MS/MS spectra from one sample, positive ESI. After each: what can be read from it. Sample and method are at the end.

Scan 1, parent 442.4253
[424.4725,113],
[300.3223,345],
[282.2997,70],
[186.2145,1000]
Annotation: The ion is C27H56NO3+. A better scan would help confirm this. Some main peaks are unassigned, so the spectrum may be mixed. Eluted at 2971 s.

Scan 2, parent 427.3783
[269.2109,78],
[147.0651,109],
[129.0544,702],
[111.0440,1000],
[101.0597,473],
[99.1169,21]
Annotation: Ion C26H51O4+, likely [M+H]+ of C26H50O4; structure open. Likely class: Fatty Acyls. Eluted at 2982 s.
Structure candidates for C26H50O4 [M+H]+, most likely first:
  bis(8-methylnonyl) hexanedioate, CC(C)CCCCCCCOC(=O)CCCCC(=O)OCCCCCCCC(C)C: 0.21
  didecyl hexanedioate, CCCCCCCCCCOC(=O)CCCCC(=O)OCCCCCCCCCC: 0.08
  bis(5-methyl-2-propan-2-ylhexyl) hexanedioate, CC(C)CCC(COC(=O)CCCCC(=O)OCC(CCC(C)C)C(C)C)C(C)C: 0.03
  none of these: 0.68
Peak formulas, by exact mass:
  269.2109: C16H29O3+ (loss of C10H22O)
  147.0651: C6H11O4+
  129.0544: C6H9O3+
  111.0440: C6H7O2+
  101.0597: C5H9O2+

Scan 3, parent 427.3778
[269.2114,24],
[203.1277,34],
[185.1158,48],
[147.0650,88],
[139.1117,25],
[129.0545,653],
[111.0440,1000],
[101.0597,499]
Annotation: Ion C26H51O4+, likely [M+H]+ of C26H50O4; structure open. Eluted at 3047 s.
Structure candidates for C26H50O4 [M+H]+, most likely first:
  bis(8-methylnonyl) hexanedioate, CC(C)CCCCCCCOC(=O)CCCCC(=O)OCCCCCCCC(C)C: 0.21
  didecyl hexanedioate, CCCCCCCCCCOC(=O)CCCCC(=O)OCCCCCCCCCC: 0.08
  bis(5-methyl-2-propan-2-ylhexyl) hexanedioate, CC(C)CCC(COC(=O)CCCCC(=O)OCC(CCC(C)C)C(C)C)C(C)C: 0.03
  none of these: 0.68
Peak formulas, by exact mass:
  185.1158: C10H17O3+
  147.0650: C6H11O4+
  129.0545: C6H9O3+
  111.0440: C6H7O2+
  101.0597: C5H9O2+

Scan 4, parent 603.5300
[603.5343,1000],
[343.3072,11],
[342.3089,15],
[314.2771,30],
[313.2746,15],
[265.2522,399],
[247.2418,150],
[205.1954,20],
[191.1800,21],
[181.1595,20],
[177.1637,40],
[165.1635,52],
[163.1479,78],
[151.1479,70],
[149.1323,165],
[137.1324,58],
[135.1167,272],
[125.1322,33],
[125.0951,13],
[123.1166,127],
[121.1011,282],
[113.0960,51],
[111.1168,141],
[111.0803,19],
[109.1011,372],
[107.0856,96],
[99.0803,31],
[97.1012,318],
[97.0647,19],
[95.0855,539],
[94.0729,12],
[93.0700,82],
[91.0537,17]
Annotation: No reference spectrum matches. Ranked ion formulas (unconfirmed): C34H71N2O6+ 0.49; C39H71O4+ 0.14. Low-mass fragments fit 165.1635 C12H21+, 163.1479 C12H19+, 151.1479 C11H19+, 149.1323 C11H17+, 137.1324 C10H17+, 135.1167 C10H15+, 125.1322 C9H17+, 123.1166 C9H15+, 121.1011 C9H13+, 111.1168 C8H15+, 109.1011 C8H13+, 107.0856 C8H11+, 97.1012 C7H13+, 95.0855 C7H11+, 93.0700 C7H9+. Eluted at 3068 s.

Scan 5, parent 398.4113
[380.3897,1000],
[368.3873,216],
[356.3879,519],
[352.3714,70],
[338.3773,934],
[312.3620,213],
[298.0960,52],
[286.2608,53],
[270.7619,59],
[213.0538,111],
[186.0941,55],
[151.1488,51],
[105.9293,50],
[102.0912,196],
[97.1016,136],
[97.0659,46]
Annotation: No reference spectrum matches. No confident formula. Low-mass fragments fit 151.1488 C11H19+, 97.1016 C7H13+. Eluted at 2964 s.

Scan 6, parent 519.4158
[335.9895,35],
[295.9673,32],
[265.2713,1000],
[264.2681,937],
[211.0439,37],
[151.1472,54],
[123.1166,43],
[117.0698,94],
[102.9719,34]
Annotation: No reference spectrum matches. No confident formula. Low-mass fragments fit 151.1472 C11H19+, 117.0698 C9H9+. Eluted at 3015 s.

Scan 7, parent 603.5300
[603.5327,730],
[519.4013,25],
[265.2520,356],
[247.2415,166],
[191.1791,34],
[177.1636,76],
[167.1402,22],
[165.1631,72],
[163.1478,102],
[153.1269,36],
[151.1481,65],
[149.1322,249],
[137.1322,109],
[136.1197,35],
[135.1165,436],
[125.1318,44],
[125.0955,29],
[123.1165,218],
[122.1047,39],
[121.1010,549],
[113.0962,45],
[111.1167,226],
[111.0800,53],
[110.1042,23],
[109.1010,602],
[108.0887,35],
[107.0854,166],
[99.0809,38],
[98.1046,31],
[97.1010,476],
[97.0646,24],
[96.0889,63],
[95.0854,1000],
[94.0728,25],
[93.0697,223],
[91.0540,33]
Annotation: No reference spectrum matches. Ranked ion formulas (unconfirmed): C34H71N2O6+ 0.50; C39H71O4+ 0.13. Low-mass fragments fit 165.1631 C12H21+, 163.1478 C12H19+, 151.1481 C11H19+, 149.1322 C11H17+, 137.1322 C10H17+, 135.1165 C10H15+, 123.1165 C9H15+, 121.1010 C9H13+, 111.1167 C8H15+, 109.1010 C8H13+, 107.0854 C8H11+, 97.1010 C7H13+, 95.0854 C7H11+, 93.0697 C7H9+. Eluted at 3008 s.

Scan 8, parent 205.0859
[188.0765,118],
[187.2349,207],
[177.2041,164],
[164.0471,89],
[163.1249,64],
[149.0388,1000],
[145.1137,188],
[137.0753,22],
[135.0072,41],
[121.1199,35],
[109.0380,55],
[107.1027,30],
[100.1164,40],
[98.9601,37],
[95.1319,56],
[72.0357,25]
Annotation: Best ion formula, uncertain: C12H13O3+. Eluted at 2986 s.

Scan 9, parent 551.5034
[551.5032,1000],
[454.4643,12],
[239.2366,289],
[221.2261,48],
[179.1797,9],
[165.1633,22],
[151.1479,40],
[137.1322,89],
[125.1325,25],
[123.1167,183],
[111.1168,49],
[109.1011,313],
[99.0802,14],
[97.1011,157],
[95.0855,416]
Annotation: The ion is C35H67O4+. Likely class: Glycerolipids. Eluted at 3011 s.
Peak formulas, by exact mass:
  551.5032: C35H67O4+ precursor
  239.2366: C16H31O+
  221.2261: C16H29+
  165.1633: C12H21+
  151.1479: C11H19+
  137.1322: C10H17+
  125.1325: C9H17+
  123.1167: C9H15+
  111.1168: C8H15+
  109.1011: C8H13+
  97.1011: C7H13+
  95.0855: C7H11+

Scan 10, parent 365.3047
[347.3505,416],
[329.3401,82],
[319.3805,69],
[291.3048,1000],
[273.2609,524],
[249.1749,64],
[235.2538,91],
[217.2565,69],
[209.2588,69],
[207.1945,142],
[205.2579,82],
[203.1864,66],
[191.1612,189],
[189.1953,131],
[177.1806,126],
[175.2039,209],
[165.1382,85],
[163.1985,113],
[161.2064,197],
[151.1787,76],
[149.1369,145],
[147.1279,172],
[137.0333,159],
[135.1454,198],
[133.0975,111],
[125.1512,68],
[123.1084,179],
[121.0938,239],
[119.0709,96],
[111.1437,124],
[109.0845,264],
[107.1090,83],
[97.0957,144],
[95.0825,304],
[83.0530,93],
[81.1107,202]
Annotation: The ion is C23H41O3+. Some main peaks are unassigned, so the spectrum may be mixed. Eluted at 3062 s.

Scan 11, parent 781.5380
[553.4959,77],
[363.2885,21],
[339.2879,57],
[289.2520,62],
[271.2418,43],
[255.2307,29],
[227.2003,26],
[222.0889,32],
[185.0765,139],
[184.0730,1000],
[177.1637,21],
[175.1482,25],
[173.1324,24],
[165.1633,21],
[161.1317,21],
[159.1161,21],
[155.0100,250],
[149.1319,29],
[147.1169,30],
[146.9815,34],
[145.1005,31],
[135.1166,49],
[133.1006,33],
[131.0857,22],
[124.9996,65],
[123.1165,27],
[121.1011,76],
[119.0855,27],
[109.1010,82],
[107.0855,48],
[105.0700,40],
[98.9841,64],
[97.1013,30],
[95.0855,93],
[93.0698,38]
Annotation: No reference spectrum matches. No confident formula. Low-mass fragments fit 121.1011 C9H13+, 109.1010 C8H13+, 95.0855 C7H11+. Eluted at 2952 s.

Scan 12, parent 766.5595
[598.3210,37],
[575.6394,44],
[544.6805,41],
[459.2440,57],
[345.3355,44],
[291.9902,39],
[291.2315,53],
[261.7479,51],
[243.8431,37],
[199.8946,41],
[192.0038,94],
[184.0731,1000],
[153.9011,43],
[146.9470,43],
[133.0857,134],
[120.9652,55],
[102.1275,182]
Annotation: Best ion formula, uncertain: C40H81NO10P+. A better scan would help confirm this. Eluted at 2956 s.
Peak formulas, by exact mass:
  345.3355: C21H45O3+
  291.2315: C19H31O2+
  184.0731: C5H15NO4P+
  146.9470: C3O5P+

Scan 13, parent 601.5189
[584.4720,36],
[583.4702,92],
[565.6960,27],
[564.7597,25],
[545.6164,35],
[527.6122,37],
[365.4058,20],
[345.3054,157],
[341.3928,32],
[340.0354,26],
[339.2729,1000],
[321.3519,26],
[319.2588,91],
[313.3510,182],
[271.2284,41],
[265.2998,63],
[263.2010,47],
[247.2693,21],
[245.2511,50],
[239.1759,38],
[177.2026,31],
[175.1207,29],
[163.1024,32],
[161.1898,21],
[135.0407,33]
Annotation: The ion is C39H69O4+. A better scan would help confirm this. Some main peaks are unassigned, so the spectrum may be mixed. Eluted at 3020 s.

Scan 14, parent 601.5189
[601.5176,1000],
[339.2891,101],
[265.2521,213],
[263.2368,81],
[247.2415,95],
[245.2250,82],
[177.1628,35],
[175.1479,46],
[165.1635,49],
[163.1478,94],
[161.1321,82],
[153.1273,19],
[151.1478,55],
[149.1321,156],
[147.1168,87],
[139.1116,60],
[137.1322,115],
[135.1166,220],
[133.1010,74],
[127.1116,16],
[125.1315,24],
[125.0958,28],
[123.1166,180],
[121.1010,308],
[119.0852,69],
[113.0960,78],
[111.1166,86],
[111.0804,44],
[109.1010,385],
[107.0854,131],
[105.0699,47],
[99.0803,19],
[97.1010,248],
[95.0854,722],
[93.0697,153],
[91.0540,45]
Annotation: Ion C39H69O4+, likely [M+H-H2O]+ of C39H70O5; structure open. Eluted at 2955 s.
Peak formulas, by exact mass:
  601.5176: C39H69O4+ precursor
  339.2891: C21H39O3+
  265.2521: C18H33O+
  263.2368: C18H31O+
  247.2415: C18H31+
  245.2250: C18H29+
  177.1628: C13H21+
  175.1479: C13H19+
  165.1635: C12H21+
  163.1478: C12H19+
  161.1321: C12H17+
  151.1478: C11H19+
  149.1321: C11H17+
  147.1168: C11H15+
  139.1116: C9H15O+
  137.1322: C10H17+
  135.1166: C10H15+
  133.1010: C10H13+
  123.1166: C9H15+
  121.1010: C9H13+
  119.0852: C9H11+
  113.0960: C7H13O+
  111.1166: C8H15+
  111.0804: C7H11O+
  109.1010: C8H13+
  107.0854: C8H11+
  105.0699: C8H9+
  97.1010: C7H13+
  95.0854: C7H11+
  93.0697: C7H9+
  91.0540: C7H7+

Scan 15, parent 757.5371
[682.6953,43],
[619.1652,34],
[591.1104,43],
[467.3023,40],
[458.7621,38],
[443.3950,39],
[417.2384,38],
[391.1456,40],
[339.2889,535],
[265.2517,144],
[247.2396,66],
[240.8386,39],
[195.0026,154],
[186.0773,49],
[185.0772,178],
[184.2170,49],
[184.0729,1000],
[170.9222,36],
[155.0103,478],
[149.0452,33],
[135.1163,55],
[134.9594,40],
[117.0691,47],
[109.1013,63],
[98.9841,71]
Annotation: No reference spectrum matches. No confident formula. Low-mass fragments fit 135.1163 C10H15+, 109.1013 C8H13+. Eluted at 2993 s.

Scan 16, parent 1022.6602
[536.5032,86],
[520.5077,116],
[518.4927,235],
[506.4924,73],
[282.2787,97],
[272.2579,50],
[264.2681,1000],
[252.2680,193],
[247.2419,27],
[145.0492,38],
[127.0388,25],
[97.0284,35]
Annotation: Ion C52H96NO18+, likely [M+H]+ of C52H95NO18; structure open. Eluted at 3017 s.
Structure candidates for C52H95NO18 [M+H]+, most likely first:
  CCCCCCC=CCCCCCCCC(=O)NC(COC1OC(CO)C(OC2OC(CO)C(OC3OC(CO)C(O)C(O)C3O)C(O)C2O)C(O)C1O)C(O)C=CCCCCCCCCCCCCC: 0.30
  iGb3Cer d18:1/16:1, CCCCCCC=CCCCCCCCC(=O)NC(COC1OC(CO)C(OC2OC(CO)C(O)C(OC3OC(CO)C(O)C(O)C3O)C2O)C(O)C1O)C(O)C=CCCCCCCCCCCCCC: 0.17
  none of these: 0.53
Peak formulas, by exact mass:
  518.4927: C34H64NO2+
  506.4924: C33H64NO2+
  282.2787: C18H36NO+
  272.2579: C16H34NO2+
  264.2681: C18H34N+
  252.2680: C17H34N+

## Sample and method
Species: Homo sapiens
Mass spectrometer: LTQ Orbitrap Velos
Sample metadata: time: 0 h; method: lipidomics, positive mode, LC-MS/MS, LTQ Orbitrap Velos; material: primary human airway epithelial cells; treatment: icMERS-CoV infection; extract: MPLEx chloroform/methanol, lipid phase
Title: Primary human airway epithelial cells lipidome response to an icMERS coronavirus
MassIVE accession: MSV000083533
